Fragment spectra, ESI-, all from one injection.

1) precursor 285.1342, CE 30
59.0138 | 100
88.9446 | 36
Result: Best ion formula, uncertain: C14H21O6-. A better scan would help confirm this. Estimated probability 0.88. The spectrum may be mixed. Eluted at 10.5 min.
Fragment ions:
- 59.0138: C2H3O2-

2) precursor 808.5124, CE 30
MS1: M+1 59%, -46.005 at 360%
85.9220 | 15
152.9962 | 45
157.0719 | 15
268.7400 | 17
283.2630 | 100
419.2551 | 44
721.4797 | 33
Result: The ion is C44H75NO10P-. Eluted at 10.5 min.

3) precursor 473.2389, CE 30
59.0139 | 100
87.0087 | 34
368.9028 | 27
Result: Best ion formula, uncertain: C23H37O10-. Another ion of the same compound would help confirm this. Estimated probability 0.78. The spectrum may be mixed. Eluted at 10.5 min.
Fragment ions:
- 87.0087: C3H3O3-
- 59.0139: C2H3O2-

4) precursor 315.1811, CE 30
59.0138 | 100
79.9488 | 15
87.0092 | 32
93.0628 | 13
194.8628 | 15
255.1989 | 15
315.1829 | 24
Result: Best ion formula, uncertain: C16H27O6-. Estimated probability 0.73. The spectrum may be mixed. Eluted at 10.5 min.
Fragment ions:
- 315.1829: precursor
- 87.0092: C3H3O3-
- 59.0138: C2H3O2-

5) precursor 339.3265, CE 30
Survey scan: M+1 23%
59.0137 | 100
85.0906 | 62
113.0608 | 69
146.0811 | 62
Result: Best ion formula, uncertain: C22H43O2-. Estimated probability 0.89. Eluted at 10.5 min.
Fragment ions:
- 113.0608: C6H9O2-
- 59.0137: C2H3O2-

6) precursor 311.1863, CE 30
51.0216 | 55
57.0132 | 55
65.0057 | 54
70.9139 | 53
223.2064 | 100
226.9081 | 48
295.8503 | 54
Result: Best ion formula, uncertain: C17H27O5-. A better scan would help confirm this. The spectrum may be mixed. Eluted at 10.5 min.

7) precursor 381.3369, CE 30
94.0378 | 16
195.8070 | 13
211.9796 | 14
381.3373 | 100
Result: Best ion formula, uncertain: C24H45O3-. A better scan would help confirm this. The spectrum may be mixed. Eluted at 10.6 min.

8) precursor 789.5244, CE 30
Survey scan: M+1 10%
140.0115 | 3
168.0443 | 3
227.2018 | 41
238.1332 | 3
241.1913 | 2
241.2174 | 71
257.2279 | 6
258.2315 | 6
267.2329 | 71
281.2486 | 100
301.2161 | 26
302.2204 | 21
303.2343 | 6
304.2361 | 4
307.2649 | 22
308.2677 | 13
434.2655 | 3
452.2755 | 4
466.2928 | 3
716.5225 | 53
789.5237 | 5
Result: Likely the lipid PE 40:7 (C45H76NO8P, [M-H]-). The selected precursor is its M+1 isotope peak. Estimated probability 0.86. Eluted at 10.6 min.

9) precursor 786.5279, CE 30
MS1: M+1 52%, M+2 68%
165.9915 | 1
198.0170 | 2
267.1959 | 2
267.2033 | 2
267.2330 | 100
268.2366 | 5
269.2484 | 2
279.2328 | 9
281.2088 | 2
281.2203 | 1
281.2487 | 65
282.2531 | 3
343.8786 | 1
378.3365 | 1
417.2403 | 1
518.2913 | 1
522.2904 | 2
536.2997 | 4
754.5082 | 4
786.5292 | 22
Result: Best ion formula, uncertain: C42H77NO10P-. Estimated probability 0.62. Eluted at 10.6 min.
Fragment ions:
- 786.5292: precursor
- 536.2997: C25H47NO9P-
- 281.2487: C18H33O2-
- 279.2328: C18H31O2-
- 267.2330: C17H31O2-

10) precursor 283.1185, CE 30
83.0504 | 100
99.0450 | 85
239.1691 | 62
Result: Best ion formula, uncertain: C14H19O6-. A better scan would help confirm this. Estimated probability 0.88. The spectrum may be mixed. Eluted at 10.6 min.
Fragment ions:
- 99.0450: C5H7O2-
- 83.0504: C5H7O-

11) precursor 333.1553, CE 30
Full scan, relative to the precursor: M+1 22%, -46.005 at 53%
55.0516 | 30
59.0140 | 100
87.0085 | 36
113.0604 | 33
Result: Best ion formula, uncertain: C15H25O8-. A better scan would help confirm this. Estimated probability 0.86. Eluted at 10.6 min.
Fragment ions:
- 113.0604: C6H9O2-
- 87.0085: C3H3O3-
- 59.0140: C2H3O2-

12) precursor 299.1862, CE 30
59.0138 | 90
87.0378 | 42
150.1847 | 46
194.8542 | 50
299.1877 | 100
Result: The ion is C16H27O5-. A better scan would help confirm this. The spectrum may be mixed. Eluted at 10.6 min.

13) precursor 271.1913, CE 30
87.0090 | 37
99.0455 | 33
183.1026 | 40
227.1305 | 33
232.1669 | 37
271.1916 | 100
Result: Best ion formula, uncertain: C15H27O4-. Estimated probability 0.85. The spectrum may be mixed. Eluted at 10.6 min.
Fragment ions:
- 271.1916: precursor
- 183.1026: C10H15O3- (loss of C5H12O)
- 99.0455: C5H7O2-
- 87.0090: C3H3O3-

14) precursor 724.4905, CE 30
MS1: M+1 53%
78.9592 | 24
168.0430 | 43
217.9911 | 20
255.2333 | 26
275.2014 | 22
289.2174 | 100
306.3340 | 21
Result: Ion C40H71NO8P-, likely [M-H]- of C40H72NO8P; structure open. A better scan would help confirm this. Estimated probability 0.88. Eluted at 10.6 min.
Fragment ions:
- 289.2174: C19H29O2-
- 275.2014: C18H27O2-
- 255.2333: C16H31O2-
- 168.0430: C4H11NO4P-
- 78.9592: O3P-

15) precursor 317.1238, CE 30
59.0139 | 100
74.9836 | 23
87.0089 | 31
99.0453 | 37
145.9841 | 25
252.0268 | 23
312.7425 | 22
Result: Best ion formula, uncertain: C14H21O8-. Estimated probability 0.76. The spectrum may be mixed. Eluted at 10.6 min.
Fragment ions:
- 99.0453: C5H7O2-
- 87.0089: C3H3O3-
- 59.0139: C2H3O2-

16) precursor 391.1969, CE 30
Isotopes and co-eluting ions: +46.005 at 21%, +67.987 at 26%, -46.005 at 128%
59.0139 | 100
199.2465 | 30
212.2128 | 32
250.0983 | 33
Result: Best ion formula, uncertain: C18H31O9-. A better scan would help confirm this. Estimated probability 0.81. Eluted at 10.6 min.
Fragment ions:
- 59.0139: C2H3O2-

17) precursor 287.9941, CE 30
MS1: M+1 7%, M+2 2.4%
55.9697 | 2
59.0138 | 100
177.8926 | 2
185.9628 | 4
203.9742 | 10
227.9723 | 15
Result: Losses from the precursor: C2H4O2 to 227.9723. Tentative formulas, best first: C6H11NO8PS- 0.10. Eluted at 10.6 min.

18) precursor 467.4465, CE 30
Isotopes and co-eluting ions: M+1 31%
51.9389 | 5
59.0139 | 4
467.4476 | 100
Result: Best ion formula, uncertain: C30H59O3-. A better scan would help confirm this. Eluted at 10.6 min.

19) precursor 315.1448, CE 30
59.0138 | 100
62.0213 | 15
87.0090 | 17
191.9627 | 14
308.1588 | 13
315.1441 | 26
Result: The ion is C15H23O7-. A better scan would help confirm this. Estimated probability 0.93. The spectrum may be mixed. Eluted at 10.6 min.
Fragment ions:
- 315.1441: precursor
- 87.0090: C3H3O3-
- 59.0138: C2H3O2-

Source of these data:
Sample origin: Caenorhabditis elegans
Instrument: Thermo Orbitrap ID-X Tribrid
Medium: NGM plates with OP50, 51 mM NaCl
Time: day 1 adult
Method: negative mode lipidomics, C18
Material: whole worms (day 1 adults)
Genotype: wild type
This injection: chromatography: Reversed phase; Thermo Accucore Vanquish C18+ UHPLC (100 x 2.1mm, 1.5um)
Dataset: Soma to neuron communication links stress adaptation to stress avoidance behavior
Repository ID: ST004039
